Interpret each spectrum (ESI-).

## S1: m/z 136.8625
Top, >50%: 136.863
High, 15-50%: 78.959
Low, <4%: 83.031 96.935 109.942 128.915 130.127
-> Likely inorganic or metal-containing ion. Eluted at 1237 s. Energy setting: 77.

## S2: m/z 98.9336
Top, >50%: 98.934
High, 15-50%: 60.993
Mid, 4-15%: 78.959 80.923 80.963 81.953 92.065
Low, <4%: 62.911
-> Precursor loses H2O to 80.923. The spectrum may be mixed. Eluted at 1237 s. Energy setting: 77.

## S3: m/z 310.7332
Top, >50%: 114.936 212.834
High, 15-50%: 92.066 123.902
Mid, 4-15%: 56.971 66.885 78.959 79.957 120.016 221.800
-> Likely inorganic or metal-containing ion. Eluted at 1238 s. Energy setting: 77.

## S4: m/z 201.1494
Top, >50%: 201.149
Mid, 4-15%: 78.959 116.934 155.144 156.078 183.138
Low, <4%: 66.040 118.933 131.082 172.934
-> Ion formula C11H21O3-; adduct and structure open. Eluted at 1240 s. Energy setting: 77.

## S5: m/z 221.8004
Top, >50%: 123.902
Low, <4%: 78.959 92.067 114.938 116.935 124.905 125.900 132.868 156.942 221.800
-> Likely inorganic or metal-containing ion. Eluted at 1241 s. Energy setting: 77.

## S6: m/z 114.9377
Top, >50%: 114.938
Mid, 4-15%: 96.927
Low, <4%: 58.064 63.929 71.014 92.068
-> Precursor loses H2O to 96.927. The spectrum may be mixed. Eluted at 1243 s. Energy setting: 77.

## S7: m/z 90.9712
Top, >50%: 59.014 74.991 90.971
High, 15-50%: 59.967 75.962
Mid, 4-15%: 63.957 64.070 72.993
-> Not annotated. Eluted at 1243 s. Energy setting: 77.

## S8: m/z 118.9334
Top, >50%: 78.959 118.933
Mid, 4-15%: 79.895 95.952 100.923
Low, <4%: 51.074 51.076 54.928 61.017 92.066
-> Likely inorganic or metal-containing ion. The spectrum may be mixed. Eluted at 1247 s. Energy setting: 77.

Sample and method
Mass spectrometer: Thermo Q Exactive Orbitrap
Preparation in this study: Cells quenched with liquid nitrogen, extracted with ice-cold methanol by freeze/thaw cycles, dried and resuspended. ZIC-pHILIC HILIC on Dionex 3000 with Q Exactive Orbitrap, positive/negative polarity switching, full scan.
Method: MS/MS negative mode
Run type: pooled QC
This injection: material: Cultured cells; chromatography: HILIC; SeQuant ZIC-pHILIC (150 x 4.2 mm, 5 um)
Study: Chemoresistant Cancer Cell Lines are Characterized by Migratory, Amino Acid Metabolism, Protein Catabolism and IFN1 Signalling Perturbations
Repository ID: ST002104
